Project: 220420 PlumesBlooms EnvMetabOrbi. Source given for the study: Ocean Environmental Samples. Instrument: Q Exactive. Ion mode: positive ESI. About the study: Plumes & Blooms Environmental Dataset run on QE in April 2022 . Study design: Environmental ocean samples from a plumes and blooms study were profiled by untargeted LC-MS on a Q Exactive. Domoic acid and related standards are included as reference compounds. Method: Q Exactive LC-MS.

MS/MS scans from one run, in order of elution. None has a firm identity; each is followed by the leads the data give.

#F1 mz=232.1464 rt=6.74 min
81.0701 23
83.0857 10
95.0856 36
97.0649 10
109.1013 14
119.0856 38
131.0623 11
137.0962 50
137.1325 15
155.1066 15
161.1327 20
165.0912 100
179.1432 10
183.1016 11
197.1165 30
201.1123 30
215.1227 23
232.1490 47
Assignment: By mass alone: 165.0912 C10H13O2+, 161.1327 C12H17+, 137.1325 C10H17+, 137.0962 C9H13O+, 119.0856 C9H11+, 109.1013 C8H13+, 97.0649 C6H9O+, 95.0856 C7H11+, 83.0857 C6H11+, 81.0701 C6H9+.

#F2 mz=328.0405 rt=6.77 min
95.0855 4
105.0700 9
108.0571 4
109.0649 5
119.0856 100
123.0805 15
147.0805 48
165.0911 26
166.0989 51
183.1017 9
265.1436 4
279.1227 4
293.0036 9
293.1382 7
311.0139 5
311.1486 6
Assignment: By mass alone: 123.0805 C8H11O+, 119.0856 C9H11+, 109.0649 C7H9O+, 105.0700 C8H9+. Ranked ion formulas (unconfirmed): C14H15ClNO4S+ 0.40.

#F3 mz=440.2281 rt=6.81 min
229.1229 22 C15H17O2+
299.1637 27 C19H23O3+
313.1806 23 C20H25O3+
327.1595 26 C20H23O4+
341.1748 44 C21H25O4+
345.1701 34 C20H25O5+
359.1852 58 C21H27O5+
363.1815 22 C20H27O6+
369.1688 22
373.1679 22
377.1526 25
377.2002 36
387.1801 68 C22H27O6+
391.1804 26
405.1512 40
405.1945 100
423.1618 32
423.2106 42
Assignment: Likely formula C22H30O8 ([M+NH4]+, ion C22H34NO8+). Confidence 0.95.

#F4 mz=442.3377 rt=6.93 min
115.0755 12 C6H11O2+
117.0911 100 C6H13O2+
175.1330 43 C9H19O3+
233.1749 16 C12H25O4+
251.1855 7 C12H27O5+
425.3110 14 C21H45O8+
Assignment: Likely PPG (7), CC(O)COC(C)COC(C)COC(C)COC(C)COC(C)COC(C)CO (C21H44O8, [M+NH4]+). Confidence 0.75.
Chance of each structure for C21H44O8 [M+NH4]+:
PPG (7), CC(O)COC(C)COC(C)COC(C)COC(C)COC(C)COC(C)CO: 75%
CC(O)COCC(C)OCC(C)OCC(C)OCC(C)OCC(C)OCC(C)O: 4%
other: 21%

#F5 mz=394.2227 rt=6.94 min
107.0856 22 C8H11+
267.1382 22 C18H19O2+
271.1693 21 C18H23O2+
285.1485 30 C18H21O3+
299.1279 23 C18H19O4+
299.1640 22 C19H23O3+
313.1431 40 C19H21O4+
313.1801 54 C20H25O3+
317.1383 25 C18H21O5+
331.1537 53 C19H23O5+
331.1909 54 C20H27O4+
341.1379 37
341.1752 51 C21H25O4+
359.1481 86
359.1862 82 C21H27O5+
377.1587 100
377.1970 74 C21H29O6+
394.2272 35 C21H32NO6+ precursor
Assignment: Likely formula C21H28O6 ([M+NH4]+, ion C21H32NO6+). Confidence 0.95.

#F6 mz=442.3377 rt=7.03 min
97.0648 13 C6H9O+
115.0754 21 C6H11O2+
117.0545 12 C5H9O3+
117.0911 100 C6H13O2+
173.0964 11 C12H13O+
175.1329 42 C9H19O3+
233.1748 20 C12H25O4+
329.1745 11
343.1907 11
347.1485 12
361.1656 15
361.2001 14
389.1523 14
389.2014 13
407.1610 23
407.2070 22
425.1746 12
425.3082 13
Assignment: [M+NH4]+ of C21H44O8; probably PPG (7), CC(O)COC(C)COC(C)COC(C)COC(C)COC(C)COC(C)CO or a near isomer. This scan alone may not settle the call. Confidence 0.73.
Chance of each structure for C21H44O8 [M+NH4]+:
PPG (7), CC(O)COC(C)COC(C)COC(C)COC(C)COC(C)COC(C)CO: 15%
other: 85%

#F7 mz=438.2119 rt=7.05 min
107.0857 28 C8H11+
297.1481 31 C19H21O3+
311.1637 35 C20H23O3+
315.1587 23 C19H23O4+
339.1657 26
339.1914 29
343.1537 34 C20H23O5+
357.1692 64 C21H25O5+
357.2069 28
361.1628 22
367.1926 23
375.1795 63 C21H27O6+
385.1587 40
385.2057 44
389.1582 26
403.1695 100
403.2131 50
421.1837 80
Assignment: Likely formula C22H28O8 ([M+NH4]+, ion C22H32NO8+). Confidence 0.96.

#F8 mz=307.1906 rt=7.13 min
99.0441 34 C5H7O2+
109.0650 15 C7H9O+
119.0855 15 C9H11+
151.0757 16 C9H11O2+
187.1116 19 C13H15O+
201.1278 15 C14H17O+
205.1226 17 C13H17O2+
229.1224 16 C15H17O2+
231.1382 19 C15H19O2+
232.1414 15
233.1167 17 C14H17O3+
247.1336 17 C15H19O3+
261.1492 18 C16H21O3+
271.1691 30 C18H23O2+
289.1437 25
289.1800 42 C18H25O3+
290.1832 43
307.1907 100 C18H27O4+ precursor
Assignment: Composition C18H27O4+; not identified further. Confidence 1.00.

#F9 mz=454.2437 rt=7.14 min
93.0700 28 C7H9+
95.0490 30 C6H7O+
95.0855 27 C7H11+
107.0856 28 C8H11+
109.0648 27 C7H9O+
341.1752 40 C21H25O4+
355.1905 45 C22H27O4+
359.1501 30 C20H23O6+
359.1853 30 C21H27O5+
373.2015 64 C22H29O5+
387.1830 32
391.1689 37
391.2130 29 C22H31O6+
401.1970 58 C23H29O6+
419.1639 35
419.2124 100
422.2710 33
437.1707 39
Assignment: Likely formula C23H32O8 ([M+NH4]+, ion C23H36NO8+). Confidence 0.95.

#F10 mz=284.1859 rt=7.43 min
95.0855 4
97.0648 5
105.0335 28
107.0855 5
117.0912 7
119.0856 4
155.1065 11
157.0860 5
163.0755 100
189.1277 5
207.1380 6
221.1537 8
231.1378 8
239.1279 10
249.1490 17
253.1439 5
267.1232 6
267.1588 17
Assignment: Likely formula C15H22O4 ([M+NH4]+, ion C15H26NO4+). Some main peaks are unassigned, so the spectrum may be mixed.

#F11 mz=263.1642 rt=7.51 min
105.0700 5 C8H9+
119.0857 8 C9H11+
133.1013 7 C10H13+
135.0804 7 C9H11O+
143.0859 5 C11H11+
147.0806 12 C10H11O+
157.1015 7 C12H13+
159.1169 6 C12H15+
161.0962 12 C11H13O+
185.0963 8 C13H13O+
189.0909 10 C12H13O2+
203.1073 8 C13H15O2+
203.1434 10 C14H19O+
207.1014 7 C12H15O3+
217.1229 5 C14H17O2+
245.1172 12
245.1539 10 C16H21O2+
263.1642 100 C16H23O3+ precursor
Assignment: Composition C16H23O3+; not identified further. Confidence 1.00.

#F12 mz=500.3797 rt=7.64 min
99.0805 4 C6H11O+
115.0755 13 C6H11O2+
117.0911 100 C6H13O2+
175.1331 42 C9H19O3+
233.1749 17 C12H25O4+
251.1853 5 C12H27O5+
483.3531 7 C24H51O9+
Assignment: Likely PPG (8), CC(O)COC(C)COC(C)COC(C)COC(C)COC(C)COC(C)COC(C)CO (C24H50O9, [M+NH4]+). Confidence 0.77.
Chance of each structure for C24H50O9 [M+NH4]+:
PPG (8), CC(O)COC(C)COC(C)COC(C)COC(C)COC(C)COC(C)COC(C)CO: 77%
OCCCOCCCOCCCOCCCOCCCOCCCOCCCOCCCO: 5%
CC(O)COC(C)COC(C)COC(C)COCC(C)OCC(C)OCC(C)OCC(C)O: 4%
other: 14%

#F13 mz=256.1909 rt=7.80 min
81.0701 21 C6H9+
83.0858 13 C6H11+
95.0856 20 C7H11+
97.1013 11 C7H13+
107.0856 19 C8H11+
121.1014 12 C9H13+
163.1483 49 C12H19+
173.1326 23 C13H17+
175.1484 11 C13H19+
179.1068 49 C11H15O2+
181.1589 27 C12H21O+
210.1852 13 C13H24NO+
221.1541 18 C14H21O2+
227.1644 31 C13H23O3+
238.1804 75 C14H24NO2+
239.1281 15
245.1750 100
256.1898 25 C14H26NO3+ precursor
Assignment: Composition C14H26NO3+; not identified further. Confidence 1.00.

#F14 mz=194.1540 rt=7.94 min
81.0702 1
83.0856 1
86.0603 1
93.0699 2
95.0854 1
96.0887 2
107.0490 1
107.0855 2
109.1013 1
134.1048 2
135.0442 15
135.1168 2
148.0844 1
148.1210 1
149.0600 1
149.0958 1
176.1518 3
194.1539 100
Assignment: Ion formula probably C12H20NO+.

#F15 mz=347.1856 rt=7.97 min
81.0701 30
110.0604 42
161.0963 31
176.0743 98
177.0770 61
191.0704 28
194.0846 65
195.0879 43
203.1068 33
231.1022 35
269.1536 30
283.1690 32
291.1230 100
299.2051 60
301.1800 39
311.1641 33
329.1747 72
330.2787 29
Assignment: Losses from the precursor: H2O to 329.1747, 2 H2O to 311.1641, CH2O2 to 301.1800, C4H8 to 291.1230. By mass alone: 110.0604 C6H8NO+, 81.0701 C6H9+.

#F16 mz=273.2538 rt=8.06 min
81.0701 12 C6H9+
83.0857 12 C6H11+
95.0856 28 C7H11+
97.1013 11 C7H13+
107.0855 6 C8H11+
109.1013 21 C8H13+
111.0805 5 C7H11O+
119.0855 8 C9H11+
121.1011 5 C9H13+
133.1013 12 C10H13+
135.1169 6 C10H15+
147.1171 8 C11H15+
151.1482 7
175.1483 49
193.1589 32
211.1693 21
228.1960 100 C13H26NO2+
229.1795 5
Assignment: Ion formula probably C15H33N2O2+. The call may need more than this one scan. Confidence 0.57.

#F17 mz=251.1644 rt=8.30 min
95.0855 9 C7H11+
99.0443 10 C5H7O2+
100.0757 89
111.0440 12 C6H7O2+
123.0804 11 C8H11O+
133.1013 11 C10H13+
145.1011 15 C11H13+
147.1169 24 C11H15+
157.1014 10 C12H13+
173.1323 9 C13H17+
175.1120 17 C12H15O+
187.1483 23 C14H19+
191.1065 15 C12H15O2+
205.1589 27 C14H21O+
215.1434 18 C15H19O+
223.1329 25 C13H19O3+
233.1537 41 C15H21O2+
251.1644 100 C15H23O3+ precursor
Assignment: Likely formula C15H22O3 ([M+H]+, ion C15H23O3+). Confidence 0.85.

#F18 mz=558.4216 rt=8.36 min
97.0649 4 C6H9O+
99.0807 5 C6H11O+
115.0755 15 C6H11O2+
117.0911 100 C6H13O2+
175.1330 42 C9H19O3+
233.1751 17 C12H25O4+
Assignment: Tentatively PPG (9), CC(O)COC(C)COC(C)COC(C)COC(C)COC(C)COC(C)COC(C)COC(C)CO (C27H56O10, [M+NH4]+). Confidence 0.66.
Chance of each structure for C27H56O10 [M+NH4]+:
PPG (9), CC(O)COC(C)COC(C)COC(C)COC(C)COC(C)COC(C)COC(C)COC(C)CO: 66%
other: 34%

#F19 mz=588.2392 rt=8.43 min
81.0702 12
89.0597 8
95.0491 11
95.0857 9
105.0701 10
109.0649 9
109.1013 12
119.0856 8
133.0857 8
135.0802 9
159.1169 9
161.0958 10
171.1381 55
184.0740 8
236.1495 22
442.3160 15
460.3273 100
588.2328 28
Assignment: By mass alone: 171.1381 C10H19O2+, 161.0958 C11H13O+, 159.1169 C12H15+, 135.0802 C9H11O+, 133.0857 C6H13O3+, 119.0856 C9H11+, 109.1013 C8H13+, 109.0649 C7H9O+, 105.0701 C8H9+, 95.0857 C7H11+, 95.0491 C6H7O+, 89.0597 C4H9O2+, 81.0702 C6H9+.

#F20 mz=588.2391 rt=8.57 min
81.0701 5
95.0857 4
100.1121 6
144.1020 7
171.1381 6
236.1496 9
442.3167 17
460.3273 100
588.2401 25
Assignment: By mass alone: 171.1381 C10H19O2+, 144.1020 C7H14NO2+, 100.1121 C6H14N+.

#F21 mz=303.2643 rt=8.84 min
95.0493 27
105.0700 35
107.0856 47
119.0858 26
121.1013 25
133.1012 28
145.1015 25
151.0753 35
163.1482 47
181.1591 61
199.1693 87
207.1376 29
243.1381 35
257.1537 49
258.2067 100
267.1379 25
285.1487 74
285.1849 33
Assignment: Losses from the precursor: C2H7N to 258.2067. By mass alone: 95.0493 C6H7O+.

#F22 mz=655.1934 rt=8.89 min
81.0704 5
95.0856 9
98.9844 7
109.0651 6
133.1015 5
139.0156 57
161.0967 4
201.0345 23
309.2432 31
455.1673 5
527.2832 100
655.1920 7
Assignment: By mass alone: 109.0651 C7H9O+, 95.0856 C7H11+, 81.0704 C6H9+.

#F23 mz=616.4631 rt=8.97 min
81.0699 4 C6H9+
97.0646 4 C6H9O+
99.0806 6 C6H11O+
100.1121 8
101.0963 5 C6H13O+
115.0755 16 C6H11O2+
117.0911 100 C6H13O2+
144.1022 6
175.1331 47 C9H19O3+
233.1751 18 C12H25O4+
236.1492 15 C10H22NO5+
470.3481 23
488.3585 82
Assignment: [M+NH4]+ of C30H62O11; probably PPG (10), CC(O)COC(C)COC(C)COC(C)COC(C)COC(C)COC(C)COC(C)COC(C)COC(C)CO or a near isomer. Confidence 0.82.
Chance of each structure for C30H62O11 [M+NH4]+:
PPG (10), CC(O)COC(C)COC(C)COC(C)COC(C)COC(C)COC(C)COC(C)COC(C)COC(C)CO: 38%
other: 62%

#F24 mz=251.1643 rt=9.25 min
81.0701 14 C6H9+
95.0857 14 C7H11+
98.9843 100
107.0857 7 C8H11+
109.1013 13 C8H13+
121.1013 8 C9H13+
131.0856 16 C10H11+
145.1013 15 C11H13+
149.0963 6 C10H13O+
177.0911 13 C11H13O2+
177.1273 7 C12H17O+
187.1483 14 C14H19+
194.0725 6
205.1589 45 C14H21O+
219.1377 7 C14H19O2+
223.1117 9
233.1539 56 C15H21O2+
251.1652 12 C15H23O3+ precursor
Assignment: Composition C15H23O3+; not identified further. Confidence 1.00.

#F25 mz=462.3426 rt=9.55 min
104.1070 99 C5H14NO+
132.1019 20 C6H14NO2+
462.3427 100 C24H48NO7+ precursor
Assignment: Tentatively LDGCC 14:0, CCCCCCCCCCCCCC(=O)OCC(O)COC(OCC[N+](C)(C)C)C(=O)[O-] or a related isomer (C24H47NO7, [M+H]+). Confidence 0.63.
Chance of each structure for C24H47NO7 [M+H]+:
LDGCC 14:0, CCCCCCCCCCCCCC(=O)OCC(O)COC(OCC[N+](C)(C)C)C(=O)[O-]: 63%
other: 37%
